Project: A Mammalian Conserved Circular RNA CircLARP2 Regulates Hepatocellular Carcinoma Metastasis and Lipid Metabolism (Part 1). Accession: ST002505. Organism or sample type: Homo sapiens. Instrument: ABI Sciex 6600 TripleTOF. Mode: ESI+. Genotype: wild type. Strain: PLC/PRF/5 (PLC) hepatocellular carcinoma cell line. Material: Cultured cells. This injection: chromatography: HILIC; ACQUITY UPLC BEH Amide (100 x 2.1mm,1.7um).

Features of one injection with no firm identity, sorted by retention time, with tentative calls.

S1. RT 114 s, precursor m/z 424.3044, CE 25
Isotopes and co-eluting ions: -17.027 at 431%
89.0600   283 / 90.9770   55 / 111.1170   69 = C8H15+ / 129.1271   61 = C8H17O+ / 133.0857   334 / 149.0230   999 = C8H5O3+ / 167.0335   368 = C8H7O4+ / 177.1115   70 / 220.9342   84 / 239.1484   541 / 252.2673   144 / 270.2784   88 = C17H36NO+ / 288.9220   58 / 406.2698   50
Call: Likely formula C24H38O5 ([M+NH4]+, ion C24H42NO5+). Confidence 0.75.

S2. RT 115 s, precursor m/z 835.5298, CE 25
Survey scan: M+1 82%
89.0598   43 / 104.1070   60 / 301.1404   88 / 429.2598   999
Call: Best ion formula, uncertain: C48H76NaO10+.

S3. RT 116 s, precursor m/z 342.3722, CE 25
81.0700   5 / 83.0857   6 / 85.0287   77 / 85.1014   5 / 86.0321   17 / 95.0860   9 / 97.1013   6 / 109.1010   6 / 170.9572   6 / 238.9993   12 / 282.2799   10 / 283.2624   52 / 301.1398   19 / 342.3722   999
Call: Best ion formula, uncertain: C22H48NO+. This scan alone may not settle the call.
